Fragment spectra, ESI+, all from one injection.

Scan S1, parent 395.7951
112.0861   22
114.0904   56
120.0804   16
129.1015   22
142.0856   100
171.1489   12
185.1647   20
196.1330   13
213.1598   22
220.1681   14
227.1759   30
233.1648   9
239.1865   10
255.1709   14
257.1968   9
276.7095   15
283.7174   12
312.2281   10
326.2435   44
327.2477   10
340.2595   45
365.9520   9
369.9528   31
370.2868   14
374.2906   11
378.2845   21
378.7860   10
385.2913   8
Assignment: No formula scored well. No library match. tR 6.1 min.

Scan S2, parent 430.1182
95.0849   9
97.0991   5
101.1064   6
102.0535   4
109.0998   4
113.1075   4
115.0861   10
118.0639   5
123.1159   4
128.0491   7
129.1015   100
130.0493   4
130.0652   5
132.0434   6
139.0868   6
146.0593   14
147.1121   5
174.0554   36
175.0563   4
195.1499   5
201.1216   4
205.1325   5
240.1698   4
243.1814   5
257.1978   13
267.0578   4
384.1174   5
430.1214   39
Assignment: Low-mass fragments fit 115.0861 C5H11N2O+, 101.1064 C5H13N2+, 97.0991 C7H13+. No formula scored well. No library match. tR 6.7 min.

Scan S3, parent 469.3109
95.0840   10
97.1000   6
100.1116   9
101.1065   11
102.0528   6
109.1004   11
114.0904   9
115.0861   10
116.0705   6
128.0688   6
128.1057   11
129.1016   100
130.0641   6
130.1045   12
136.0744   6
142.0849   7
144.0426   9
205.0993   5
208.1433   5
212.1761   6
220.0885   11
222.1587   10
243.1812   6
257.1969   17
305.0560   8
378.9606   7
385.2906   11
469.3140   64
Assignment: Low-mass fragments fit 115.0861 C5H11N2O+, 101.1065 C5H13N2+, 100.1116 C6H14N+. No formula scored well. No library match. tR 6.8 min.

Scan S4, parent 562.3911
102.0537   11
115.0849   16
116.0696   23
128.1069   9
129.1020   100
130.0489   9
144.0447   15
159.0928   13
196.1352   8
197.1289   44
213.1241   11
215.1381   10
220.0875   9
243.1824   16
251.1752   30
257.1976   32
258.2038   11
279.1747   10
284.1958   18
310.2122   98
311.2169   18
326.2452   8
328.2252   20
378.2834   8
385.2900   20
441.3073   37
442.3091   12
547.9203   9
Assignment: Low-mass fragments fit 116.0696 C5H10NO2+, 115.0849 C5H11N2O+, 102.0537 C4H8NO2+. No formula scored well. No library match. tR 6.8 min.

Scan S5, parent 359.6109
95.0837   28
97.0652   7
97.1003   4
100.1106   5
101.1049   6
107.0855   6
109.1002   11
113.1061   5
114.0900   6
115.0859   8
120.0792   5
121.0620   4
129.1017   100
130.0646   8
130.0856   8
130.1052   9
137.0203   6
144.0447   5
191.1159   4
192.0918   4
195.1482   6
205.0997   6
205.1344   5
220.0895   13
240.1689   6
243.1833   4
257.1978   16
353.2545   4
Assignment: Low-mass fragments fit 115.0859 C5H11N2O+, 107.0855 C8H11+, 101.1049 C5H13N2+. No formula scored well. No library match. tR 6.9 min.

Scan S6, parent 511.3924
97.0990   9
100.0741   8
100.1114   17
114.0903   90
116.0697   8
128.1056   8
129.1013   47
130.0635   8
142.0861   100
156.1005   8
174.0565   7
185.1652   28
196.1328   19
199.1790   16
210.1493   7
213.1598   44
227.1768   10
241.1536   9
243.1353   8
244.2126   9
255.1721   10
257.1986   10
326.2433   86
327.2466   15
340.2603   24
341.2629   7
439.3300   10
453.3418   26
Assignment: Low-mass fragments fit 116.0697 C5H10NO2+, 100.1114 C6H14N+, 97.0990 C7H13+. No formula scored well. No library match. tR 7.1 min.

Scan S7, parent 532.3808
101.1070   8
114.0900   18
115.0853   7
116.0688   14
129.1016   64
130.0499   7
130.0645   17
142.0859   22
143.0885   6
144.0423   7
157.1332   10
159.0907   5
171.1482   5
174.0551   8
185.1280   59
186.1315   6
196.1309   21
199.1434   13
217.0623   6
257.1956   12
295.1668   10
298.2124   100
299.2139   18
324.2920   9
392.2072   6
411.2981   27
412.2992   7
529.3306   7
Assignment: Low-mass fragments fit 116.0688 C5H10NO2+, 115.0853 C5H11N2O+, 101.1070 C5H13N2+. No formula scored well. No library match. tR 7.1 min.

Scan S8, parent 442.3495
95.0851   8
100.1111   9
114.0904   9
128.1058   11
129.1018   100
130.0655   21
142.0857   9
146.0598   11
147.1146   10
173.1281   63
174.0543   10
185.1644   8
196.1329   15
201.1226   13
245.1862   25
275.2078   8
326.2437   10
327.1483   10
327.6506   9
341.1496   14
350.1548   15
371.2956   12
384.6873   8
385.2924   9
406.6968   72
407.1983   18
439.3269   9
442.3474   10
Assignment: Tentative composition C25H48NO5+. A better scan would help confirm this. Some main peaks are unassigned, so the spectrum may be mixed. tR 7.5 min.

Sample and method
Species: Photorhabdus or Xenorhabdus
Mass spectrometer: impact
Preparation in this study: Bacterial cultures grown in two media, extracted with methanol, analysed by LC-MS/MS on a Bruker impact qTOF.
Run details: method: Bruker impact qTOF LC-MS/MS; material: bacterial culture extract; extract: methanol
Data set: PhotoXeno Thai screen
Accession: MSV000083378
